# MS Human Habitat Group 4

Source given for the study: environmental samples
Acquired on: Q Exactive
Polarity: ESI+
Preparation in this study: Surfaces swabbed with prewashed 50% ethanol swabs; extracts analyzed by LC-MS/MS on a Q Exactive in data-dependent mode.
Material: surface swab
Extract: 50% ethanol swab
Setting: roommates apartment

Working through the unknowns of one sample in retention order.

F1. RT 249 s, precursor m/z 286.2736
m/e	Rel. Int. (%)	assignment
81.070	6	C6H9+
83.050	3	C5H7O+
83.087	3
86.097	21	C5H12N+
87.045	3	C4H7O2+
90.055	6	C3H8NO2+
93.070	10	C7H9+
95.086	20	C7H11+
97.101	3	C7H13+
101.060	14	C5H9O2+
107.086	3	C8H11+
109.101	11	C8H13+
113.060	4	C6H9O2+
119.086	9	C9H11+
121.101	4	C9H13+
132.102	10	C6H14NO2+
137.096	10	C9H13O+
138.128	3	C9H16N+
155.106	42	C9H15O2+
156.110	5
169.158	6	C11H21O+
186.221	12	C12H28N+
197.153	4
240.195	6
251.200	3
268.191	4
270.210	6
286.274	100	C17H36NO2+ precursor
Annotation: C17H36NO2+; most likely C17H35NO2 as [M+H]+. No structure assigned. (p = 0.79)

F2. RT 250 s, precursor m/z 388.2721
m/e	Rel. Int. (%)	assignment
81.070	11	C6H9+
83.050	7	C5H7O+
83.086	6	C6H11+
90.092	19	C4H12NO+
93.070	9	C7H9+
95.086	11	C7H11+
97.102	8	C7H13+
100.076	12	C5H10NO+
101.060	16	C5H9O2+
107.086	10	C8H11+
109.101	6	C8H13+
111.044	24	C6H7O2+
121.101	7	C9H13+
125.096	11	C8H13O+
128.071	6	C6H10NO2+
129.055	14	C6H9O3+
135.117	8	C10H15+
147.067	6
153.127	7	C10H17O+
182.117	7	C10H16NO2+
200.128	24	C10H18NO3+
224.200	14	C14H26NO+
242.211	30	C14H28NO2+
260.221	11	C14H30NO3+
352.248	10	C20H34NO4+
370.258	100	C20H36NO5+
371.262	29
388.271	16	C20H38NO6+ precursor
Annotation: Tentative composition C20H38NO6+. (p = 0.78)

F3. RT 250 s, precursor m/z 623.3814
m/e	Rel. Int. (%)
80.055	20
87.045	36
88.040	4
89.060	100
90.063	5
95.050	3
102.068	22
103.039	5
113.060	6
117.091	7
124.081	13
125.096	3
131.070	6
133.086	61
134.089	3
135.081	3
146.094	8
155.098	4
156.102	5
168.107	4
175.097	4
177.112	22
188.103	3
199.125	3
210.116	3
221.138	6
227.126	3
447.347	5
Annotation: Small ions: 117.091 C6H13O2+, 113.060 C6H9O2+, 89.060 C4H9O2+, 87.045 C4H7O2+. Possible markers: 89.060 (polyethylene glycol unit).

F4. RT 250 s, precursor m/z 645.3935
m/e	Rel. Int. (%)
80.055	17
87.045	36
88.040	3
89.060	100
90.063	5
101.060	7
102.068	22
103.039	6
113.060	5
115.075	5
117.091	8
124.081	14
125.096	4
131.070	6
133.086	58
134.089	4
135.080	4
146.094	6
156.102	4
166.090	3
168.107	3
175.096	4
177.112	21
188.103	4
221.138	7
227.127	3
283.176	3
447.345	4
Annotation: Small ions: 117.091 C6H13O2+, 103.039 C4H7O3+, 101.060 C5H9O2+, 89.060 C4H9O2+, 87.045 C4H7O2+. Possible markers: 89.060 (polyethylene glycol unit).

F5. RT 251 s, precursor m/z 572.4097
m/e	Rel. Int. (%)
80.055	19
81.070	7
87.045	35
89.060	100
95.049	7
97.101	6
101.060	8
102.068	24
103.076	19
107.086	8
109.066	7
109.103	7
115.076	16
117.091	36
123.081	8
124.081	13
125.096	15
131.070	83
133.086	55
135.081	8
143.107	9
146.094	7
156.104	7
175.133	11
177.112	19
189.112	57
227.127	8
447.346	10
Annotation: Small ions: 135.081 C9H11O+, 123.081 C8H11O+, 117.091 C6H13O2+, 115.076 C6H11O2+, 107.086 C8H11+, 103.076 C5H11O2+, 101.060 C5H9O2+, 97.101 C7H13+, 95.049 C6H7O+, 89.060 C4H9O2+, 87.045 C4H7O2+, 81.070 C6H9+. Possible markers: 89.060 (polyethylene glycol unit).

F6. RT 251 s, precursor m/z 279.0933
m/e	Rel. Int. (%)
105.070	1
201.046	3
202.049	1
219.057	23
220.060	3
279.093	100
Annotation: Tentative composition C18H16OP+.

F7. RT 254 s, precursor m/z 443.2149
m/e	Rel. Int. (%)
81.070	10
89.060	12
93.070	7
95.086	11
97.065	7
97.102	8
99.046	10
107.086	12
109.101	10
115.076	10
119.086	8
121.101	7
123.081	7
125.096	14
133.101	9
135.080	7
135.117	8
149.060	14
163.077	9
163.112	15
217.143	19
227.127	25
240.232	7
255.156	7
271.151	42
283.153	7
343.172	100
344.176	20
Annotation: Small ions: 135.117 C10H15+, 125.096 C8H13O+, 123.081 C8H11O+, 121.101 C9H13+, 119.086 C9H11+, 115.076 C6H11O2+, 109.101 C8H13+, 107.086 C8H11+, 97.102 C7H13+, 97.065 C6H9O+, 95.086 C7H11+, 93.070 C7H9+, 89.060 C4H9O2+, 81.070 C6H9+.

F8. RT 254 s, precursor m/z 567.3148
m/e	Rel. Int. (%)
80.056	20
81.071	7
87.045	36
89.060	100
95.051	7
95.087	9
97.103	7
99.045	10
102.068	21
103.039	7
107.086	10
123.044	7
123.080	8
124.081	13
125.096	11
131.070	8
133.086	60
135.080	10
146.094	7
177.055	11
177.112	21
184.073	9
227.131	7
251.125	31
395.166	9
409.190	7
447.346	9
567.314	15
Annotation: Small ions: 125.096 C8H13O+, 107.086 C8H11+, 103.039 C4H7O3+, 99.045 C5H7O2+, 89.060 C4H9O2+, 87.045 C4H7O2+. Possible markers: 89.060 (polyethylene glycol unit).

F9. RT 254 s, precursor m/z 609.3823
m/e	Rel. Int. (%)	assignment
80.055	19
81.071	5	C6H9+
87.045	35	C4H7O2+
88.040	4
89.060	100	C4H9O2+
95.050	6	C6H7O+
95.086	6	C7H11+
97.102	4	C7H13+
99.044	5	C5H7O2+
102.068	22
103.039	5	C4H7O3+
107.086	5	C8H11+
117.091	5	C6H13O2+
123.081	6	C8H11O+
124.081	13
125.096	12	C8H13O+
131.070	6	C6H11O3+
133.086	61
135.080	6	C9H11O+
146.093	7
156.102	8
175.099	5
177.112	23	C8H17O4+
189.112	7	C9H17O4+
221.141	5
227.127	11	C12H19O4+
245.142	5
447.346	5
Annotation: Tentative composition C28H58NaO12+. Another ion of the same compound would help confirm this. (p = 0.89)

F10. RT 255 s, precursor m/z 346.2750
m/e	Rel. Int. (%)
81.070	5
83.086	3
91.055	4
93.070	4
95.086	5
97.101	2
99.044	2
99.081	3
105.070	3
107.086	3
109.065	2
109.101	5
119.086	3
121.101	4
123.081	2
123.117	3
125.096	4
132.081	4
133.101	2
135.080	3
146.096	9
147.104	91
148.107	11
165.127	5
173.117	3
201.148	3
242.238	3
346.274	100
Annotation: Tentative formulas, best first: C22H36NO2+ (82% of fragment height). Small ions: 146.096 C10H12N+, 109.101 C8H13+, 95.086 C7H11+, 81.070 C6H9+.

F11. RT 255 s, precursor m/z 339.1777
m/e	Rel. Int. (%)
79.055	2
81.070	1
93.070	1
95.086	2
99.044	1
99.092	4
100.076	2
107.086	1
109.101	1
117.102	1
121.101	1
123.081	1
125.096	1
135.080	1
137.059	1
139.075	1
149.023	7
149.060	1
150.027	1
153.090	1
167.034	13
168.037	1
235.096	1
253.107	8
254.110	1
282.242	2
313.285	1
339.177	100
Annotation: Tentative formulas, best first: C14H23N6O4+ (84% of fragment height). Small ions: 125.096 C8H13O+, 123.081 C8H11O+, 121.101 C9H13+, 117.102 C5H13N2O+, 109.101 C8H13+, 107.086 C8H11+, 100.076 C5H10NO+, 99.092 C5H11N2+, 99.044 C5H7O2+, 95.086 C7H11+, 93.070 C7H9+, 81.070 C6H9+, 79.055 C6H7+.

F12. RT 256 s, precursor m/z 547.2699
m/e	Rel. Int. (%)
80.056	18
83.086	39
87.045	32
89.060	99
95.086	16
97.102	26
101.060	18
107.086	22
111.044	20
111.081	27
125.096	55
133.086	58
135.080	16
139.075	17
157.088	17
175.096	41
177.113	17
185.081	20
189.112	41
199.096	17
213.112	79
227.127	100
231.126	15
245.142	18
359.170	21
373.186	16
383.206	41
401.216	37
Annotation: Tentative formulas, best first: C21H43N2O14+ (93% of fragment height). Small ions: 111.081 C7H11O+, 111.044 C6H7O2+, 107.086 C8H11+, 101.060 C5H9O2+, 97.102 C7H13+, 95.086 C7H11+, 89.060 C4H9O2+, 87.045 C4H7O2+, 83.086 C6H11+. Possible markers: 89.060 (polyethylene glycol unit).

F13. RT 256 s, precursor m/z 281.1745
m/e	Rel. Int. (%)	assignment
81.070	4	C6H9+
83.050	5	C5H7O+
83.086	3
93.070	5	C7H9+
95.086	5	C7H11+
97.065	4
107.049	17	C7H7O+
107.086	5	C8H11+
109.101	3
111.044	100	C6H7O2+
112.048	7
117.070	8	C9H9+
119.086	3
123.044	6	C7H7O2+
129.055	5	C6H9O3+
133.065	19	C9H9O+
135.117	11	C10H15+
147.080	7	C10H11O+
153.127	6	C10H17O+
171.116	3
187.111	6	C13H15O+
197.059	5
199.075	5
211.075	30
212.078	5
213.091	5
225.091	8
239.106	4
Annotation: C16H25O4+; most likely C16H24O4 as [M+H]+. No structure assigned. (p = 0.75).
Candidates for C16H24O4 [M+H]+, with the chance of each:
- CC1CCCC=CC2CC(O)CC2C(O)C=CC(=O)O1, p=0.14
- 10-(4-hydroxyphenoxy)decanoic acid, O=C(O)CCCCCCCCCOc1ccc(O)cc1, p=0.04
- not listed, p=0.82

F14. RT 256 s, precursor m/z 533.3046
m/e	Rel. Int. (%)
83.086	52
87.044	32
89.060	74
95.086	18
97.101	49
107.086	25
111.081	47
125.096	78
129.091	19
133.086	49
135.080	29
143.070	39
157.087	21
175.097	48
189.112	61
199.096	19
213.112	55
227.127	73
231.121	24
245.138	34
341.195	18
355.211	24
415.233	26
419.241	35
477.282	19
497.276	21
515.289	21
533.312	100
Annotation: Small ions: 111.081 C7H11O+, 107.086 C8H11+, 97.101 C7H13+, 95.086 C7H11+, 89.060 C4H9O2+, 87.044 C4H7O2+, 83.086 C6H11+. Possible markers: 89.060 (polyethylene glycol unit).

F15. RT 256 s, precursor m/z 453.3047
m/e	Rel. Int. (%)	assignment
81.070	13	C6H9+
83.086	7	C6H11+
85.065	8	C5H9O+
87.045	100	C4H7O2+
89.060	16	C4H9O2+
93.070	8	C7H9+
95.050	8	C6H7O+
95.086	13	C7H11+
97.065	8	C6H9O+
97.102	7	C7H13+
99.045	9	C5H7O2+
101.060	13	C5H9O2+
107.086	14	C8H11+
109.065	11	C7H9O+
109.101	24	C8H13+
115.076	19	C6H11O2+
117.091	57	C6H13O2+
119.086	10	C9H11+
121.101	8	C9H13+
123.081	7	C8H11O+
125.096	17	C8H13O+
127.075	13	C7H11O2+
127.112	19	C8H15O+
133.086	8
133.101	7
175.133	15	C9H19O3+
242.175	7
447.346	8
Annotation: C22H45O9+; most likely C22H44O9 as [M+H]+. No structure assigned. (p = 0.76)

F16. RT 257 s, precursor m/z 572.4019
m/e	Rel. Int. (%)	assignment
80.055	4
81.070	3
87.044	9	C4H7O2+
89.060	20	C4H9O2+
95.086	3
97.102	3
99.044	3
101.060	4	C5H9O2+
102.068	3
103.076	14	C5H11O2+
107.086	4
115.076	6	C6H11O2+
117.091	28	C6H13O2+
123.080	3
125.096	6	C8H13O+
131.070	100	C6H11O3+
132.074	7
133.086	12
135.082	3
143.106	3
153.091	3
170.120	3
175.133	10	C9H19O3+
177.112	4	C8H17O4+
189.112	10	C9H17O4+
227.127	6	C12H19O4+
233.174	3
447.346	5
Annotation: Tentative composition C27H58NO11+. This spectrum alone may not be enough to confirm it. (p = 0.72)

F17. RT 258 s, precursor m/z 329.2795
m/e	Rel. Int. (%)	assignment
81.070	3
83.086	2
84.081	100	C5H10N+
85.085	6
86.060	2
87.045	2
93.070	2
95.086	4
97.102	2
107.086	2
109.101	3
114.055	5	C5H8NO2+
115.039	2
121.101	1
125.096	2
129.102	4
130.086	14	C6H12NO2+
147.113	8	C6H15N2O2+
163.148	2
183.174	2
198.185	2
240.232	83	C15H30NO+
241.235	16
266.247	17	C17H32NO+
267.251	4
268.263	2
283.273	1
329.279	40	C18H37N2O3+ precursor
Annotation: C18H37N2O3+; most likely C18H36N2O3 as [M+H]+. No structure assigned. This scan alone may not settle the call. (p = 0.83).
Candidates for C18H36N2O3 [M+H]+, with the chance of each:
- Lauroyl Lysine, CCCCCCCCCCCC(=O)NCCCCC(N)C(=O)O, p=0.23
- Lys-C12:0, CCCCCCCCCCCC(=O)NC(CCCCN)C(=O)O, p=0.07
- not listed, p=0.70

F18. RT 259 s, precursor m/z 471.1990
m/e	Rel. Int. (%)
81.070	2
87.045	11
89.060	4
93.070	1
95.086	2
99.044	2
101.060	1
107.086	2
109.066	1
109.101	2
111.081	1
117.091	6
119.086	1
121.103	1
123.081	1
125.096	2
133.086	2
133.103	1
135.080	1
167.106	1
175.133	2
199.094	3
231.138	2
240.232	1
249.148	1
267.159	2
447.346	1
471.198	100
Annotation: Tentative formulas, best first: C24H32NaO8+ (88% of fragment height). Small ions: 123.081 C8H11O+, 119.086 C9H11+, 117.091 C6H13O2+, 111.081 C7H11O+, 109.101 C8H13+, 107.086 C8H11+, 101.060 C5H9O2+, 99.044 C5H7O2+, 95.086 C7H11+, 93.070 C7H9+, 89.060 C4H9O2+, 87.045 C4H7O2+, 81.070 C6H9+. Possible markers: 89.060 (polyethylene glycol unit).

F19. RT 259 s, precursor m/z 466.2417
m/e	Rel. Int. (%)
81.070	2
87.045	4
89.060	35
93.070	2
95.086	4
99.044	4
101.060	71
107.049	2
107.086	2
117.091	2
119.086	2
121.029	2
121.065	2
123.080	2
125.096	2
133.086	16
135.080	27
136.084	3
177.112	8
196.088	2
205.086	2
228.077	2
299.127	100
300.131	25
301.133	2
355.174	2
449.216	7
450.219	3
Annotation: Small ions: 101.060 C5H9O2+, 89.060 C4H9O2+. Possible markers: 89.060 (polyethylene glycol unit).
